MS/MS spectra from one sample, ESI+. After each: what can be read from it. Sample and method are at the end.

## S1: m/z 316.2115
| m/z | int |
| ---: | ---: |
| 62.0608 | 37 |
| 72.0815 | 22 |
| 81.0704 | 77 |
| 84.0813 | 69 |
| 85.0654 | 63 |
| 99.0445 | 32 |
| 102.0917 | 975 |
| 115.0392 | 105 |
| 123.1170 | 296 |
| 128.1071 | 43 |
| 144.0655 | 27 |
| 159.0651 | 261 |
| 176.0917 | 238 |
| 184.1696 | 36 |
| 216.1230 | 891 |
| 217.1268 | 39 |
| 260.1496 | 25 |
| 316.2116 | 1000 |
Peaks explained: 216.1230 C10H18NO4+, 176.0917 C7H14NO4+, 159.0651 C7H11O4+, 123.1170 C9H15+, 115.0392 C5H7O3+, 102.0917 C5H12NO+. Tentatively COC(=O)CCC(=O)OCCN1C(C)(C)CC(O)CC1(C)C (C16H29NO5, [M+H]+). (p = 0.62). It comes off at 2.7 min. Energy setting: 35.
Ranked candidates for C16H29NO5 [M+H]+: 0.62 COC(=O)CCC(=O)OCCN1C(C)(C)CC(O)CC1(C)C | 0.07 C=C(CC(=O)OC)OOCCN1C(C)(C)CC(O)CC1(C)C | 0.05 COC(=O)CCC(=O)OCCN1C(C)(C)CCC(O)C1(C)C | 0.26 none of these

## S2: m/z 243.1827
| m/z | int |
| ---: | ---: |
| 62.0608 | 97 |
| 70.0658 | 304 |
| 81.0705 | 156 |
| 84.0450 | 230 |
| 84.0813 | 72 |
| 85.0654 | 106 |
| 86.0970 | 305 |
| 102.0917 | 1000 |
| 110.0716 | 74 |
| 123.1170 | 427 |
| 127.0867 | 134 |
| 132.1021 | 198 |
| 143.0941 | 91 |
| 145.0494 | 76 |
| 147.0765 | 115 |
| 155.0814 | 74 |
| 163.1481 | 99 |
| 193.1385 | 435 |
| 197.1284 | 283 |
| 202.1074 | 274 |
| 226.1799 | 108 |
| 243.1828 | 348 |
By mass alone: 123.1170 C9H15+, 102.0917 C5H12NO+, 86.0970 C5H12N+, 84.0450 C4H6NO+, 70.0658 C4H8N+. Possible markers: 86.0970 (leucine or isoleucine immonium), 84.0450 (glutamate or glutamine fragment), 70.0658 (proline immonium). No formula scored well. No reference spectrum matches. It comes off at 2.7 min. Energy setting: 35.

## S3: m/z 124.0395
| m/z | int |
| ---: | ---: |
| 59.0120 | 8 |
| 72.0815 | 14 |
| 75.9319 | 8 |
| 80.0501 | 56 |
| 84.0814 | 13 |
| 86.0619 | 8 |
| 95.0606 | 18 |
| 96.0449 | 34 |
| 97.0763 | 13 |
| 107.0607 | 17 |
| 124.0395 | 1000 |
Losses from the precursor: CO to 96.0449, CO2 to 80.0501. Tentative composition C6H6NO2+. The call may need more than this one scan. (p = 0.82). It comes off at 2.6 min. Energy setting: 35.
Ranked candidates for C6H5NO2 [M+H]+: 0.49 nicotinic acid, O=C(O)c1cccnc1 | 0.12 Isonicotinic acid, O=C(O)c1ccncc1 | 0.39 none of these

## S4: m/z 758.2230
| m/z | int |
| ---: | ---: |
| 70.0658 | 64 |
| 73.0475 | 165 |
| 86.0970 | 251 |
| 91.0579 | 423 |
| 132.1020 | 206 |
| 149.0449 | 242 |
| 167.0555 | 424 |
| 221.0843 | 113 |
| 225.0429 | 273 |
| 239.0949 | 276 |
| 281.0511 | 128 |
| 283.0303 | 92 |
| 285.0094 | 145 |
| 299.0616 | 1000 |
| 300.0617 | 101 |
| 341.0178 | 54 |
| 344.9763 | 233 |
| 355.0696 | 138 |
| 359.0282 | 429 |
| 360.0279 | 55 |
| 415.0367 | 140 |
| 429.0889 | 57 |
By mass alone: 149.0449 C5H9O5+, 132.1020 C6H14NO2+, 86.0970 C5H12N+, 70.0658 C4H8N+. Possible markers: 86.0970 (leucine or isoleucine immonium). No formula scored well. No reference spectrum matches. It comes off at 2.7 min. Energy setting: 35.

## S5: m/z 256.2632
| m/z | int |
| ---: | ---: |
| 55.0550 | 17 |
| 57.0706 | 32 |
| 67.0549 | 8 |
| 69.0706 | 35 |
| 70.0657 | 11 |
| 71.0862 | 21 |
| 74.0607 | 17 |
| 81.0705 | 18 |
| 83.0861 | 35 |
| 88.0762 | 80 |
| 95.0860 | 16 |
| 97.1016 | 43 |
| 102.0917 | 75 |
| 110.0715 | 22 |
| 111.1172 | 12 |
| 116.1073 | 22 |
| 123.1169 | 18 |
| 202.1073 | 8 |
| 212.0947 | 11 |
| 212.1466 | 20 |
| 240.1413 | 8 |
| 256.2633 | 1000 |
Fragments: 102.0917 C5H12NO+, 97.1016 C7H13+, 88.0762 C4H10NO+. C16H34NO+; most likely C16H33NO as [M+H]+. No structure assigned. (p = 0.78). It comes off at 2.7 min. Energy setting: 35.

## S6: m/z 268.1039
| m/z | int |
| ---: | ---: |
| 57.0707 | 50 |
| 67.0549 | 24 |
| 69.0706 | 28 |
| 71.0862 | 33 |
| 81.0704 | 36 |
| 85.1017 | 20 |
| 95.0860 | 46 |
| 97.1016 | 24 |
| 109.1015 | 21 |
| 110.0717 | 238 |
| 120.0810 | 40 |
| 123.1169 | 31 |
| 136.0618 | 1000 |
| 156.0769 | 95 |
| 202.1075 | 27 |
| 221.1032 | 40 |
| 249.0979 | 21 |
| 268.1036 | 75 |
Losses from the precursor: C5H8O4 to 136.0618. Tentatively Adenosine, Nc1ncnc2c1ncn2C1OC(CO)C(O)C1O (C10H13N5O4, [M+H]+). A better scan would help confirm this. (p = 0.56). It comes off at 2.7 min. Energy setting: 35.
Ranked candidates for C10H13N5O4 [M+H]+: 0.56 Adenosine, Nc1ncnc2c1ncn2C1OC(CO)C(O)C1O | 0.44 none of these

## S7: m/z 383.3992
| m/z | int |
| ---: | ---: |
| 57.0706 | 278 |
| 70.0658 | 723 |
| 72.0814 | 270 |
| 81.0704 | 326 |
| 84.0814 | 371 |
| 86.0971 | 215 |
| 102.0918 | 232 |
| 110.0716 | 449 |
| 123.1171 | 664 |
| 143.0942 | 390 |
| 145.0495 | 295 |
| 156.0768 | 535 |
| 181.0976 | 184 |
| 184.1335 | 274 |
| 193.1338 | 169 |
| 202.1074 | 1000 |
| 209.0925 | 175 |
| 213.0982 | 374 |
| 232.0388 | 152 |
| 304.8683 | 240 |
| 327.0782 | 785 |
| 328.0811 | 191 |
Tentative composition C24H51N2O+. Another ion of the same compound would help confirm this. Much of the strong signal is not assigned to this ion. It comes off at 2.6 min. Energy setting: 35.

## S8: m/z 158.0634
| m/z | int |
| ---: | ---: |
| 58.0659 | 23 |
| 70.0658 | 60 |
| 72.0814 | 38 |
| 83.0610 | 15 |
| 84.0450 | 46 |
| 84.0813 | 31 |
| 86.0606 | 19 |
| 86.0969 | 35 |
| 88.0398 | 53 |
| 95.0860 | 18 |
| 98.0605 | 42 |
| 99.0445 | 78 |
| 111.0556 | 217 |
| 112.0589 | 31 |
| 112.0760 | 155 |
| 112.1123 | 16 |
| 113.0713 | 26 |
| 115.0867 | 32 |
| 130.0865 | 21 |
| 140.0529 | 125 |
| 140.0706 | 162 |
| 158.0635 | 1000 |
Losses from the precursor: H2O to 140.0529. By mass alone: 112.0760 C6H10NO+, 98.0605 C5H8NO+, 84.0450 C4H6NO+, 72.0814 C4H10N+, 70.0658 C4H8N+. Possible markers: 84.0450 (glutamate or glutamine fragment), 70.0658 (proline immonium). No formula scored well. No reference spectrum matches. It comes off at 2.7 min. Energy setting: 35.

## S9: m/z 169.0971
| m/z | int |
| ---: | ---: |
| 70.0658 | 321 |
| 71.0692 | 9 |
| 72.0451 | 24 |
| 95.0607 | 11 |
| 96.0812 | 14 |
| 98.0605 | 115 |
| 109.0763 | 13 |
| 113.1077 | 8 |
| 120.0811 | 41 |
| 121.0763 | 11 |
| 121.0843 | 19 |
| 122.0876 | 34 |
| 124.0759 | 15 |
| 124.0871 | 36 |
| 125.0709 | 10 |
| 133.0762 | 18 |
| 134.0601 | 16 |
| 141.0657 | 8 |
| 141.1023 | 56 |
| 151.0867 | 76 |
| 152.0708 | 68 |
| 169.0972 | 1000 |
Losses from the precursor: NH3 to 152.0708, H2O to 151.0867, CO to 141.1023. Tentatively Cyclo(-Ala-Pro), CC1N=C(O)C2CCCN2C1=O (C8H12N2O2, [M+H]+). (p = 0.66). It comes off at 2.6 min. Energy setting: 35.
Ranked candidates for C8H12N2O2 [M+H]+: 0.66 Cyclo(-Ala-Pro), CC1N=C(O)C2CCCN2C1=O | 0.04 N-prop-2-enoylpyrrolidine-2-carboxamide, C=CC(=O)NC(=O)C1CCCN1 | 0.30 none of these

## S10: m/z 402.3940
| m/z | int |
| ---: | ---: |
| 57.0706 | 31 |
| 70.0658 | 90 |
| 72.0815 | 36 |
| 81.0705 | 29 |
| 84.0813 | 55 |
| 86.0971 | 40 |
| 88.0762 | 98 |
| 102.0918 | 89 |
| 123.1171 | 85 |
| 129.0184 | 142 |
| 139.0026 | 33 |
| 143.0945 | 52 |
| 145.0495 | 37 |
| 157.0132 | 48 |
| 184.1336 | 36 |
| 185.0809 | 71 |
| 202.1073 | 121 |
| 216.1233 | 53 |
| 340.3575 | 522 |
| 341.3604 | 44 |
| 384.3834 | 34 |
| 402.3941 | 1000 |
C24H52NO3+; most likely C24H51NO3 as [M+H]+. No structure assigned. (p = 0.83). It comes off at 2.7 min. Energy setting: 35.
Ranked candidates for C24H51NO3 [M+H]+: 0.29 2-[2-(2-hydroxyethoxy)ethyl-octadecylamino]ethanol, CCCCCCCCCCCCCCCCCCN(CCO)CCOCCO | 0.71 none of these

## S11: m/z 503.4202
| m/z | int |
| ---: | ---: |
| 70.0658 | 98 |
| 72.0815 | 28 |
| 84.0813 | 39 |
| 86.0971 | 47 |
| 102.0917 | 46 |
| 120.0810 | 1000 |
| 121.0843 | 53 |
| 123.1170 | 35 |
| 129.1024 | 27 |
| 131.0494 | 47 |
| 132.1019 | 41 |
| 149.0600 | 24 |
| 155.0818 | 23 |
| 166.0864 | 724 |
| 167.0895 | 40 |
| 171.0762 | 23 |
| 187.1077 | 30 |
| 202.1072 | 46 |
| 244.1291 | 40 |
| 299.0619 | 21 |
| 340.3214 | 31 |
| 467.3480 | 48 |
C31H55N2O3+; most likely C31H51NO3 as [M+NH4]+. No structure assigned. (p = 0.71). It comes off at 2.6 min. Energy setting: 35.

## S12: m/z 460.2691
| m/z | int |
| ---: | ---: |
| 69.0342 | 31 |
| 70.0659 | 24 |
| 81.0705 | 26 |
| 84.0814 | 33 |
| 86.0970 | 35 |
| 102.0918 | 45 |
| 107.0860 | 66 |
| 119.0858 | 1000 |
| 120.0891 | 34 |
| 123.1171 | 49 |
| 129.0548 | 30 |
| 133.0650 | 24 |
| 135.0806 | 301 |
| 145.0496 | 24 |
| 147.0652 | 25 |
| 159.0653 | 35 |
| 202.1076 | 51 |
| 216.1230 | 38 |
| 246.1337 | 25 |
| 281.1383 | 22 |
By mass alone: 135.0806 C9H11O+, 119.0858 C9H11+, 107.0860 C8H11+. Ranked ion formulas (unconfirmed): C26H38NO6+, score 0.90. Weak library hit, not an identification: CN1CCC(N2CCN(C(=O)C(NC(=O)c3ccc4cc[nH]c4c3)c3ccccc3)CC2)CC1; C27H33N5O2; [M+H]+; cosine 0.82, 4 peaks. It comes off at 2.8 min. Energy setting: 35.

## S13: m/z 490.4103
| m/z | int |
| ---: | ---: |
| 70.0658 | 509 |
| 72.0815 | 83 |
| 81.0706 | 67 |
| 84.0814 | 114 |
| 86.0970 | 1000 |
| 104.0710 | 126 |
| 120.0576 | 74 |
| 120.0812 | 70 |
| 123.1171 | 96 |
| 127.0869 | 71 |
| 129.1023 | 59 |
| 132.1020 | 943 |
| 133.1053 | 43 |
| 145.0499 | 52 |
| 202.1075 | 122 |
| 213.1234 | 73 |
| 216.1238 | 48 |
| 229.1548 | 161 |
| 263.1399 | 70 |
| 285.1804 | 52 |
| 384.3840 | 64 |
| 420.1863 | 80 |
Ranked ion formulas (unconfirmed): C27H56NO6+, score 0.76. Assuming C27H56NO6+: fragments: 202.1075 C9H16NO4+, 123.1171 C9H15+, 81.0706 C6H9+. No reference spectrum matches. It comes off at 2.6 min. Energy setting: 35.

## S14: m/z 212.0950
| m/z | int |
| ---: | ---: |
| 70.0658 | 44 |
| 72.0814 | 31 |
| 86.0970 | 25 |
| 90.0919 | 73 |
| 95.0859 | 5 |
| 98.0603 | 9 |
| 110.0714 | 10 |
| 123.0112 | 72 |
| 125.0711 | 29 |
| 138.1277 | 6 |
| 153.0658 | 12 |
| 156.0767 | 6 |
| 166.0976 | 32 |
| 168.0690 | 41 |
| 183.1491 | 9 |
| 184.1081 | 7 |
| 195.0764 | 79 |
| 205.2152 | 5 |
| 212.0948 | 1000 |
Tentative composition C7H18NO4S+. (p = 0.51). It comes off at 2.7 min. Energy setting: 35.
Ranked candidates for C7H17NO4S [M]+: 0.30 C[N+](C)(CCO)CCCS(=O)(=O)[O-] | 0.70 none of these

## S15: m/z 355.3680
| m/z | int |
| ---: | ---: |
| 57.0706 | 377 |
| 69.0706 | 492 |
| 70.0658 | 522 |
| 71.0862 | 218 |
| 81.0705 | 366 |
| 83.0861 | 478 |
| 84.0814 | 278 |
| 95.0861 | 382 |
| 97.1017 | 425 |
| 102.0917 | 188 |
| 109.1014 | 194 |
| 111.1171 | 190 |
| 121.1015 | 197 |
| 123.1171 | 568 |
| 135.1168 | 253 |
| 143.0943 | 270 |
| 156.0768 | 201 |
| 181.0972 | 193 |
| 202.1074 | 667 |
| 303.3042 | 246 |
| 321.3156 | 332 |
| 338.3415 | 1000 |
Losses from the precursor: NH3 to 338.3415. Peaks explained: 338.3415 C22H44NO+, 123.1171 C9H15+, 97.1017 C7H13+, 83.0861 C6H11+, 70.0658 C4H8N+, 69.0706 C5H9+. C22H47N2O+; most likely C22H43NO as [M+NH4]+. No structure assigned. (p = 0.80). It comes off at 2.6 min. Energy setting: 35.

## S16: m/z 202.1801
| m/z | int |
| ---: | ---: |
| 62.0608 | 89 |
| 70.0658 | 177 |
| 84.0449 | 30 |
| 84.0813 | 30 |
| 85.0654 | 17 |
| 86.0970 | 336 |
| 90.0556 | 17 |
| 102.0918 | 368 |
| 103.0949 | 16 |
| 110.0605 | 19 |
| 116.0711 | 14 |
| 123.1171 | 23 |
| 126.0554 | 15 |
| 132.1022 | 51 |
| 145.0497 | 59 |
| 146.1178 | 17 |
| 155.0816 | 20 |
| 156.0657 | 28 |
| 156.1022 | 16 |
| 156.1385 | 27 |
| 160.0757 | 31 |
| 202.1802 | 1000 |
Assigned ions: 102.0918 C5H12NO+, 86.0970 C5H12N+. C11H24NO2+; most likely C11H23NO2 as [M+H]+. No structure assigned. (p = 0.79). It comes off at 2.6 min. Energy setting: 35.
Ranked candidates for C11H23NO2 [M+H]+: 0.12 4-Hydroxy-1-(2-hydroxyethyl)-2,2,6,6-tetramethylpiperidine, CC1(C)CC(O)CC(C)(C)N1CCO | 0.88 none of these

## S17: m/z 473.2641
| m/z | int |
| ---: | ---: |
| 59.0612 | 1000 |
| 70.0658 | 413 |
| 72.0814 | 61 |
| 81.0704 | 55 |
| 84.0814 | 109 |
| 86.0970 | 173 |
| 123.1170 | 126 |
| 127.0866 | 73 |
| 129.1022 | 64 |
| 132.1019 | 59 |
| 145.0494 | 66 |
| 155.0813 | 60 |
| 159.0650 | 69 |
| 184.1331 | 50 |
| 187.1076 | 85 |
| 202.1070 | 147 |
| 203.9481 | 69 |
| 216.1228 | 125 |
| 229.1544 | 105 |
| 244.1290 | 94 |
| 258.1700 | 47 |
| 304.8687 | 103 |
By mass alone: 127.0866 C6H11N2O+, 123.1170 C9H15+, 86.0970 C5H12N+, 84.0814 C5H10N+, 70.0658 C4H8N+. Possible markers: 86.0970 (leucine or isoleucine immonium), 70.0658 (proline immonium). No formula scored well. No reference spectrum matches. It comes off at 2.7 min. Energy setting: 35.

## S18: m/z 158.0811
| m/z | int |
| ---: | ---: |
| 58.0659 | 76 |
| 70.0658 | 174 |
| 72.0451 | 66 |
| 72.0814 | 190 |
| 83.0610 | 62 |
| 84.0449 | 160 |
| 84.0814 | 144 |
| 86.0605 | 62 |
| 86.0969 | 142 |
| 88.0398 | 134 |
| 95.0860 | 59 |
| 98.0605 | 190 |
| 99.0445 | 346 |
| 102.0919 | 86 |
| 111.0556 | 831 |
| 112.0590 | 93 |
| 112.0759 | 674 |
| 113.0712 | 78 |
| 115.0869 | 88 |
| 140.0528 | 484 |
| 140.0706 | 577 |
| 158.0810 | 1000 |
Losses from the precursor: H2O to 140.0706, CH2O2 to 112.0759, C2H4O2 to 98.0605, C3H2O3 to 72.0814. Main product ions: 140.0706 C7H10NO2+, 112.0759 C6H10NO+, 99.0445 C5H7O2+. C7H12NO3+; most likely C7H11NO3 as [M+H]+. No structure assigned. (p = 0.75). It comes off at 2.7 min. Energy setting: 35.

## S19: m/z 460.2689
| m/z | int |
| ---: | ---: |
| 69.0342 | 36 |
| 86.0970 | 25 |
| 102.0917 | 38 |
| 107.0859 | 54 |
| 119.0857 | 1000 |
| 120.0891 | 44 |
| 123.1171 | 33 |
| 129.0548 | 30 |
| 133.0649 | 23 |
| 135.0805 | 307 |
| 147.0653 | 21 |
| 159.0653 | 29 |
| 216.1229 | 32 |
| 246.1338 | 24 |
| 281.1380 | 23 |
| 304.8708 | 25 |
By mass alone: 135.0805 C9H11O+, 119.0857 C9H11+, 107.0859 C8H11+. Ranked ion formulas (unconfirmed): C26H38NO6+, score 0.88. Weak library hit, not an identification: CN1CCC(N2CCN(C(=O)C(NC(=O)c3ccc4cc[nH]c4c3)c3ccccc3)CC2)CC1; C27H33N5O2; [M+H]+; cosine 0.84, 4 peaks. It comes off at 2.6 min. Energy setting: 35.

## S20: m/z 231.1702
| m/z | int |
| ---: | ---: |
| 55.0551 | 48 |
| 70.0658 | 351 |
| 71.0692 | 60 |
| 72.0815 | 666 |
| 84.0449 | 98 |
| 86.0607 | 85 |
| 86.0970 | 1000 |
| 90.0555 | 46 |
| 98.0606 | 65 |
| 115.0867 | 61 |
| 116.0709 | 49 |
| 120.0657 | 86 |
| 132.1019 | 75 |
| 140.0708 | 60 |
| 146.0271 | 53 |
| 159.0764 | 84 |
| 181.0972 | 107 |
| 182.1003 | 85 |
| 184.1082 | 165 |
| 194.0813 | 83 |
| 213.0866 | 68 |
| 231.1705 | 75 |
C11H23N2O3+; most likely C11H22N2O3 as [M+H]+. No structure assigned. (p = 0.81). It comes off at 2.6 min. Energy setting: 35.
Ranked candidates for C11H22N2O3 [M+H]+: 0.05 Valylleucine, CC(C)CC(NC(=O)C(N)C(C)C)C(=O)O | 0.04 Leucylvaline, CC(C)CC(N)C(=O)NC(C(=O)O)C(C)C | 0.03 H-Ile-Val-OH, CCC(C)C(N)C(=O)NC(C(=O)O)C(C)C | 0.88 none of these

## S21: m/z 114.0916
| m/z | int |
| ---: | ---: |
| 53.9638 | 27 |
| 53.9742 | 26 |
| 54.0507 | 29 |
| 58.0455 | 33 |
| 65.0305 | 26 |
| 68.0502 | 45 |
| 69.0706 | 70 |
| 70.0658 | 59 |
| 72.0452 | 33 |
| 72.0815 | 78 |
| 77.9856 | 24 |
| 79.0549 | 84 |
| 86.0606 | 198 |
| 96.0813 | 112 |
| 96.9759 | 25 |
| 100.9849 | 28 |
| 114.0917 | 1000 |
Losses from the precursor: H2O to 96.0813, C2H4 to 86.0606, H2O + NH3 to 79.0549, C2H2O to 72.0815. Assigned ions: 96.0813 C6H10N+, 86.0606 C4H8NO+, 79.0549 C6H7+. C6H12NO+; most likely C6H11NO as [M+H]+. No structure assigned. (p = 0.81). It comes off at 2.7 min. Energy setting: 35.

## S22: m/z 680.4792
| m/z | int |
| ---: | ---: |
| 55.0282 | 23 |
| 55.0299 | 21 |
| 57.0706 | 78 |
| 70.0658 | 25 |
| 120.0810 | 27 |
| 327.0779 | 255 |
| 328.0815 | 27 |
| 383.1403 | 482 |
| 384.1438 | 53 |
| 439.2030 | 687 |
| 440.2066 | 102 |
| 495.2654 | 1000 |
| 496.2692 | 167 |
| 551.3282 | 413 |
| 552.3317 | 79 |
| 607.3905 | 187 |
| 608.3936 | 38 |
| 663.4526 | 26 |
Peaks explained: 551.3282 C34H48O4P+, 439.2030 C26H32O4P+, 327.0779 C18H16O4P+, 57.0706 C4H9+. Ion formula C42H67NO4P+; adduct and structure open. It comes off at 2.6 min. Energy setting: 35.

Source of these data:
Sample origin: Bacteroides thetaiotaomicron
Instrument: Thermo Q-Exactive HF
Material: microbial cells
Time: 24 h
Treatment: 13C-labelled inulin tracer
Strain: ATCC 29148
Method: HILIC-HRMS
Sample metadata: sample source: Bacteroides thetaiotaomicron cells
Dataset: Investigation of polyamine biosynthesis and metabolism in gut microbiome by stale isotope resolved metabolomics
